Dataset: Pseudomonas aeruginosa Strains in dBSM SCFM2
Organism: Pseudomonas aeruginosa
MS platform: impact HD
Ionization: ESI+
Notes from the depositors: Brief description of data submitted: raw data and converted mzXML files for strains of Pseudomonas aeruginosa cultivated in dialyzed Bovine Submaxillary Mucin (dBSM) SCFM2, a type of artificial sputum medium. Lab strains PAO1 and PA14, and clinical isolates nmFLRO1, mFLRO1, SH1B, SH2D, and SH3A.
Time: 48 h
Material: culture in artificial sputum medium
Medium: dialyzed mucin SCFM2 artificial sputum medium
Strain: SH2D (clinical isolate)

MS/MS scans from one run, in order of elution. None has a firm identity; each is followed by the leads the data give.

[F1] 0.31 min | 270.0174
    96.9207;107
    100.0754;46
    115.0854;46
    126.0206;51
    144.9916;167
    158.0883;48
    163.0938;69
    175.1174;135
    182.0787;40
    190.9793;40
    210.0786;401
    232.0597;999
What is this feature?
Ion formula probably C7H14KNNaO4S+. This ion alone may not settle the call. Much of the strong signal is not assigned to this ion.

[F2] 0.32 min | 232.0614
    74.0236;35 = C2H4NO2+
    86.0967;101 = C5H12N+
    95.0614;37
    100.0752;223 = C5H10NO+ methylene-morpholinium
    110.0706;176
    111.0720;45
    120.0792;38
    128.1052;159
    133.0332;70
    138.0665;47
    144.9932;451 = C3H6NaO3S+
    148.9638;57
    162.1011;70
    167.0880;47
    232.0616;999 = C7H15NNaO4S+ precursor
Which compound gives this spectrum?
Likely 3[N-Morpholino]propane sulfonic acid, O=S(=O)(O)CCCN1CCOCC1 (C7H15NO4S, [M+Na]+). Class: Oxazinanes. This ion alone may not settle the call. (p = 0.87)

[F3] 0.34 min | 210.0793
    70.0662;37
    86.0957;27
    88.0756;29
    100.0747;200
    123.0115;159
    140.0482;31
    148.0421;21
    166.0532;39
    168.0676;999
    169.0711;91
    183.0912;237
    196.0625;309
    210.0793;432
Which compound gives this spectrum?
The ion is C7H16NO4S+. A better scan would help confirm this.

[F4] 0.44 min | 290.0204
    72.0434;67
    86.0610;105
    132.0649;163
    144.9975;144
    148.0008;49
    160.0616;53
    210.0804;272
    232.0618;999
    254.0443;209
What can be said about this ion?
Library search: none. No confident formula. Mass differences fit HCl to 254.0443.

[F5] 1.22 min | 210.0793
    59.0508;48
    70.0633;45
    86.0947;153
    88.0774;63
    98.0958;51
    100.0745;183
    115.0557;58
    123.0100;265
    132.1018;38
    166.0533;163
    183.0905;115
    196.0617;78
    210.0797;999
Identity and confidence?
The ion is C7H16NO4S+. A better scan would help confirm this.

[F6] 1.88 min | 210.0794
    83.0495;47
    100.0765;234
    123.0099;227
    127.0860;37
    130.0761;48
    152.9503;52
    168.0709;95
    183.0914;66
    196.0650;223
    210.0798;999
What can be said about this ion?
The ion is C7H16NO4S+. A better scan would help confirm this.

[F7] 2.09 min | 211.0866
    168.0683;783 = C11H8N2+•
    182.0829;38
    183.0913;414 = C12H11N2+
    196.0627;519 = C12H8N2O+•
    211.0864;999 = C13H11N2O+ precursor
Identity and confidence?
Tentatively Pyocyanin, C[n+]1c2ccccc2nc2c([O-])cccc21 (C13H10N2O, [M+H]+). Class: Diazanaphthalenes. (p = 0.62).
Ranked candidates for C13H10N2O [M+H]+: Pyocyanin, C[n+]1c2ccccc2nc2c([O-])cccc21, p=62% | not listed, p=38%

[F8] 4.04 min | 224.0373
    92.0490;94 = C6H6N+
    112.9631;27
    120.0433;999 = C7H6NO+
    122.9463;28
    130.0411;44
    137.0068;23
    150.0380;166
    178.0318;898 = C9H8NOS+
    179.0577;259 = C9H9NO3+•
    180.0674;73
    207.0556;267
    224.0396;115 = C10H10NO3S+ precursor
What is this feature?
Likely Dihydroaeruginoic acid, O=C(O)C1CSC(c2ccccc2O)=N1 (C10H9NO3S, [M+H]+). A better scan would help confirm this. (p = 0.70).
Ranked candidates for C10H9NO3S [M+H]+: Dihydroaeruginoic acid, O=C(O)C1CSC(c2ccccc2O)=N1, p=70% | not listed, p=30%
